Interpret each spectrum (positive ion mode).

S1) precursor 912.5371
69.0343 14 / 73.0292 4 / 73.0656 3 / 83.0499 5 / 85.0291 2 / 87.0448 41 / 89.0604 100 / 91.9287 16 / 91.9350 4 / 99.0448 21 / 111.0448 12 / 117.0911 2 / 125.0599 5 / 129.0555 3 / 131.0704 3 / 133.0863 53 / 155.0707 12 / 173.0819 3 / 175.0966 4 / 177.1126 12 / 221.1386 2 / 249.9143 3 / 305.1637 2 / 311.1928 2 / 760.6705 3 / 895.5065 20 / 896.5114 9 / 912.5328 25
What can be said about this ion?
Fragments with one fitting formula: 89.0604 C4H9O2+, 87.0448 C4H7O2+, 69.0343 C4H5O+. Often a marker: 89.0604 (polyethylene glycol unit); isomers are possible. It comes off at 1.6 min.

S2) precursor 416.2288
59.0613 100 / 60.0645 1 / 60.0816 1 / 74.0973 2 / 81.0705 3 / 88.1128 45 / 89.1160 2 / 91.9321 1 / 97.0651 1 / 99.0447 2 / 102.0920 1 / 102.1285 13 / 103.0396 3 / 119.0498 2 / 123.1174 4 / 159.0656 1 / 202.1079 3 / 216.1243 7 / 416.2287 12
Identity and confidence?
Candidate ion formulas, none certain: C21H30N5O4+ (92% of fragment height). Fragments with one fitting formula: 102.1285 C6H16N+, 88.1128 C5H14N+, 59.0613 C2H7N2+. It comes off at 1.9 min.

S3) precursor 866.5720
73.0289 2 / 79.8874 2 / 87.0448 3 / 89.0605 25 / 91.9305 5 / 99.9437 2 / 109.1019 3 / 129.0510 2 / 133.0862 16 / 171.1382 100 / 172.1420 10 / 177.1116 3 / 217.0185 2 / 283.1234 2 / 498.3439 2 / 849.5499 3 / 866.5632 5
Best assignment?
[M+NH4]+ of C40H80O18, probably CCCCCCCC(=O)OCCOCCOCCOCCOCCOCCOCCOCCOCCOCCOCCOCCOCCOCCOCCOCCO. (p = 0.72). It comes off at 2.0 min.
Possible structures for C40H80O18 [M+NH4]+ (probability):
- CCCCCCCC(=O)OCCOCCOCCOCCOCCOCCOCCOCCOCCOCCOCCOCCOCCOCCOCCOCCO, p=0.72
- other, p=0.28
Fragment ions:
- 866.5632: C40H84NO18+ (precursor)
- 171.1382: C10H19O2+ (piece *CCOC(=O)CCCCCCC)
- 133.0862: C6H13O3+ (piece *CCOCCOCCO)
- 89.0605: C4H9O2+ (piece *CCOCCO)

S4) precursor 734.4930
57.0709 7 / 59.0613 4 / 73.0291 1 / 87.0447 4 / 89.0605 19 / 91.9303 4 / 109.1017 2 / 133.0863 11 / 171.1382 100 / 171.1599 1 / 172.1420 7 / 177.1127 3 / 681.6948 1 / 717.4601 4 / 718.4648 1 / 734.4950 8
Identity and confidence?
[M+NH4]+ of C34H68O15, probably CCCCCCCC(=O)OCCOCCOCCOCCOCCOCCOCCOCCOCCOCCOCCOCCOCCO. (p = 0.73). It comes off at 2.0 min.
Possible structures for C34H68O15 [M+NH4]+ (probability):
- CCCCCCCC(=O)OCCOCCOCCOCCOCCOCCOCCOCCOCCOCCOCCOCCOCCO, p=0.73
- CCCCC(CC)C(=O)OCCOCCOCCOCCOCCOCCOCCOCCOCCOCCOCCOCCOCCO, p=0.04
- other, p=0.23
Fragment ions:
- 734.4950: C34H72NO15+ (precursor)
- 171.1382: C10H19O2+ (piece *CCOC(=O)CCCCCCC)
- 133.0863: C6H13O3+ (piece *CCOCCOCCO)
- 89.0605: C4H9O2+ (piece *CCOCCO)
- 57.0709: C4H9+ (piece *CCCC)

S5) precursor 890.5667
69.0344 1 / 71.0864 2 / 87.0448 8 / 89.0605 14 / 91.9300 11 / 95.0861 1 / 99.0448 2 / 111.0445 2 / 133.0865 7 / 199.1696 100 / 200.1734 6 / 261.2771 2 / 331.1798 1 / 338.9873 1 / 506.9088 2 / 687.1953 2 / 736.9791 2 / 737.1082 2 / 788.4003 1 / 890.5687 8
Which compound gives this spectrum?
Fragments with one fitting formula: 89.0605 C4H9O2+, 87.0448 C4H7O2+. It comes off at 2.3 min.

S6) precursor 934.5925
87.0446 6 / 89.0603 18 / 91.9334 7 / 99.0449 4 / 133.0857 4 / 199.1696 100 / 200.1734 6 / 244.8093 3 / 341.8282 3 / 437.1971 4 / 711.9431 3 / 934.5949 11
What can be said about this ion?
Fragments with one fitting formula: 89.0603 C4H9O2+, 87.0446 C4H7O2+. Often a marker: 89.0603 (polyethylene glycol unit); isomers are possible. It comes off at 2.3 min.

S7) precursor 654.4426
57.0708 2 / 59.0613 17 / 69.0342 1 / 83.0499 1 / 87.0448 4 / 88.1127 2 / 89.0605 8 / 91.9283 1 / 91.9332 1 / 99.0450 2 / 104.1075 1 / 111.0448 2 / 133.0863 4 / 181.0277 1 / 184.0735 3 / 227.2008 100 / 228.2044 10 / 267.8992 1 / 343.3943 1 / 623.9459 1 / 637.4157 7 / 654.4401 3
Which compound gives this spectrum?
C32H64NO12+; most likely C32H60O12 as [M+NH4]+. No structure assigned. (p = 0.87). It comes off at 3.0 min.
Possible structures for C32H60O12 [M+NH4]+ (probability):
- CCCCCCCCCCCC(=O)OCCOCCOCCOCCOCCOCCOCCOC(=O)CCCCC(=O)O, p=0.10
- CCCCCCCCCCCC(=O)OCCOCCOCCOCCOCCOCCOCCOC1COC2C(O)COC12 (in silico), p=0.03
- other, p=0.87
Fragment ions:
- 654.4401: C32H64NO12+ (precursor)
- 637.4157: C32H61O12+
- 227.2008: C14H27O2+
- 89.0605: C4H9O2+

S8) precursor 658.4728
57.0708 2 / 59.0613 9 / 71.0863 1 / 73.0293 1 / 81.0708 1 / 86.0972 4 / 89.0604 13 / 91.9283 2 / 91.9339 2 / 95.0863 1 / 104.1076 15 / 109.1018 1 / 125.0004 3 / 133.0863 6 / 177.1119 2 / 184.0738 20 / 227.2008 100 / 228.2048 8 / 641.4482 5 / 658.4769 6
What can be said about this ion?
[M+NH4]+ of C32H64O12; probably CCCCCCCCCCCC(=O)OCCOCCOCCOCCOCCOCCOCCOCCOCCOCCO or a near isomer. Likely class: Fatty Acyls. (p = 0.72). It comes off at 3.0 min.
Possible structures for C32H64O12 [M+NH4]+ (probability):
- CCCCCCCCCCCC(=O)OCCOCCOCCOCCOCCOCCOCCOCCOCCOCCO, p=0.72
- other, p=0.28
Fragment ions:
- 658.4769: C32H68NO12+ (precursor)
- 641.4482: C32H65O12+
- 227.2008: C14H27O2+
- 184.0738: C9H12O4+•
- 133.0863: C6H13O3+
- 89.0604: C4H9O2+

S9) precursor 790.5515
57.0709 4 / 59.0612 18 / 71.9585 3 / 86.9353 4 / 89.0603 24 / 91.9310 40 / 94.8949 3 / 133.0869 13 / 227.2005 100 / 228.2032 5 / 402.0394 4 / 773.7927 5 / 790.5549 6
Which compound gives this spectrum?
[M+NH4]+ of C38H76O15; a weak lead is CCCCCCCCCCCC(=O)OCCOCCOCCOCCOCCOCCOCCOCCOCCOCCOCCOCCOCCO or something close to it. (p = 0.58). It comes off at 3.0 min.
Possible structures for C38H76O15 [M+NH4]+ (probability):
- CCCCCCCCCCCC(=O)OCCOCCOCCOCCOCCOCCOCCOCCOCCOCCOCCOCCOCCO, p=0.58
- other, p=0.42
Fragment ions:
- 790.5549: C38H80NO15+ (precursor)
- 227.2005: C14H27O2+
- 133.0869: C6H13O3+
- 89.0603: C4H9O2+

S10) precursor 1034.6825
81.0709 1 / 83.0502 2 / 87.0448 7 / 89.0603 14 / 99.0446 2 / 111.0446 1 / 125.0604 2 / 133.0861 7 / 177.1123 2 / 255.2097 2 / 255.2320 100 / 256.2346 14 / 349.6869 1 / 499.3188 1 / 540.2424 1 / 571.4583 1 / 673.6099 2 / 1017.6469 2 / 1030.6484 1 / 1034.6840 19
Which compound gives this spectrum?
Fragments with one fitting formula: 89.0603 C4H9O2+, 87.0448 C4H7O2+. It comes off at 3.5 min.

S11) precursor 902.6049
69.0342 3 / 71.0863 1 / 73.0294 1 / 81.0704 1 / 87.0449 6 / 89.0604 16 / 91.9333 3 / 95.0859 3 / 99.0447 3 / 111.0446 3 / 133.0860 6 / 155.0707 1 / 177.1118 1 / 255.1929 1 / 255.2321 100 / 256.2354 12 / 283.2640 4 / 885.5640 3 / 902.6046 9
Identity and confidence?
Best ion formula, uncertain: C44H88NO17+. (p = 0.66). It comes off at 3.6 min.
Possible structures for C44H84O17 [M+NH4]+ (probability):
- CCCCCCCCCCCCCC(=O)OCCOCCOCCOCCOCCOCCOCCOCCOCCOCCOCCOCCOC(=O)CCCCC(=O)O (in silico), p=0.10
- other, p=0.90
Fragment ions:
- 902.6046: C44H88NO17+ (precursor)
- 255.2321: C16H31O2+
- 133.0860: C6H13O3+
- 89.0604: C4H9O2+
- 87.0449: C4H7O2+

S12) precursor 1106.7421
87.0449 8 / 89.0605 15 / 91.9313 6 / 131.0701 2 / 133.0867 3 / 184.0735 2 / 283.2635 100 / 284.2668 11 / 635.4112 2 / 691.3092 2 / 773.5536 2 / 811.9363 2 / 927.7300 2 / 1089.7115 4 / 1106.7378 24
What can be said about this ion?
Fragments with one fitting formula: 89.0605 C4H9O2+, 87.0449 C4H7O2+. Often a marker: 89.0605 (polyethylene glycol unit); isomers are possible. It comes off at 4.4 min.

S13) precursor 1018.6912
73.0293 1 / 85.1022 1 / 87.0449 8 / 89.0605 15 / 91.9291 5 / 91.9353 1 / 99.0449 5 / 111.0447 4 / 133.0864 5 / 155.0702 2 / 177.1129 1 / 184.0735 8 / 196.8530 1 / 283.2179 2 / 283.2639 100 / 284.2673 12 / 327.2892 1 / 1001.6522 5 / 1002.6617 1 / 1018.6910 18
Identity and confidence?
Fragments with one fitting formula: 89.0605 C4H9O2+, 87.0449 C4H7O2+. Often a marker: 89.0605 (polyethylene glycol unit); isomers are possible. It comes off at 4.5 min.

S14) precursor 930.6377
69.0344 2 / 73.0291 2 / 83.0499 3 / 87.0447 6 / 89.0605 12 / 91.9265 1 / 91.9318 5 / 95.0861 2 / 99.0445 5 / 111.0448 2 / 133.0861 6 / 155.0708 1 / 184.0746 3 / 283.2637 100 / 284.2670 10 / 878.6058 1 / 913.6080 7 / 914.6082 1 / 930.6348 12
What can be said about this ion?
Best ion formula, uncertain: C46H92NO17+. (p = 0.50). It comes off at 4.6 min.
Possible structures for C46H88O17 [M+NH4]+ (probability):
- CCCCCCCCCCCCCCCC(=O)OCCOCCOCCOCCOCCOCCOCCOCCOCCOCCOCCOCCOC(=O)CCCCC(=O)O, p=0.18
- other, p=0.82
Fragment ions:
- 930.6348: C46H92NO17+ (precursor)
- 913.6080: C46H89O17+
- 283.2637: C18H35O2+
- 133.0861: C6H13O3+
- 99.0445: C5H7O2+
- 89.0605: C4H9O2+
- 87.0447: C4H7O2+

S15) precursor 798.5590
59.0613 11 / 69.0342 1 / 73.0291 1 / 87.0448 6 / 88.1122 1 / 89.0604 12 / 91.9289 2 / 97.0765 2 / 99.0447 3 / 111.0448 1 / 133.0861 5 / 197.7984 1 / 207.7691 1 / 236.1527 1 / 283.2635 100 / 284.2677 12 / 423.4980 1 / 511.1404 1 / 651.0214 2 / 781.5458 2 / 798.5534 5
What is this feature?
C40H80NO14+; most likely C40H76O14 as [M+NH4]+. No structure assigned. (p = 0.76). It comes off at 4.8 min.
Possible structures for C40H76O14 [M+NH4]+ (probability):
- CCCCCCCCCCCCCCCC(=O)OCCOCCOCCOCCOCCOCCOCCOCCOCCOC(=O)CCCCC(=O)O, p=0.17
- other, p=0.83
Fragment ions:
- 798.5534: C40H80NO14+ (precursor)
- 283.2635: C18H35O2+
- 133.0861: C6H13O3+
- 89.0604: C4H9O2+
- 87.0448: C4H7O2+

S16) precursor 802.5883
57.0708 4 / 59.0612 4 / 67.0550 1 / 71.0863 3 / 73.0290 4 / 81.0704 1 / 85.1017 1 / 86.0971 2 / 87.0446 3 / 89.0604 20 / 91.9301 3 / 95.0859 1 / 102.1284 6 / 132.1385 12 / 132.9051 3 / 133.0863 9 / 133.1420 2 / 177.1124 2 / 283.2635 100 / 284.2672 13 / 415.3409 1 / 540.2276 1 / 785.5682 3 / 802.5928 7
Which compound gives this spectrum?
[M+NH4]+ of C40H80O14; probably CCCCCCCCCCCCCCCC(=O)OCCOCCOCCOCCOCCOCCOCCOCCOCCOCCOCCOCCO or a near isomer. Likely class: Fatty Acyls. (p = 0.71). It comes off at 4.8 min.
Possible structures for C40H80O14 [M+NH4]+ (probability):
- CCCCCCCCCCCCCCCC(=O)OCCOCCOCCOCCOCCOCCOCCOCCOCCOCCOCCOCCO, p=0.71
- other, p=0.29
Fragment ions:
- 802.5928: C40H84NO14+ (precursor)
- 283.2635: C18H35O2+
- 133.0863: C6H13O3+
- 89.0604: C4H9O2+
- 73.0290: C3H5O2+

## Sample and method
Source: Homo sapiens
Mass spectrometer: Q-Exactive
Preparation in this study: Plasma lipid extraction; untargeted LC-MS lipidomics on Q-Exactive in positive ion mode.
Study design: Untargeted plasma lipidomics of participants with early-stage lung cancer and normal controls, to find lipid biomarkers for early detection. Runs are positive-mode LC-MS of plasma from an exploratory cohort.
Clinical group: early-stage lung cancer
Method: positive mode LC-MS, Q-Exactive
Material: plasma
Title: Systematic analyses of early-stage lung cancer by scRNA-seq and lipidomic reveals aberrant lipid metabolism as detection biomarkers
Tags: lung cancer, early detection, lipidomics, plasma
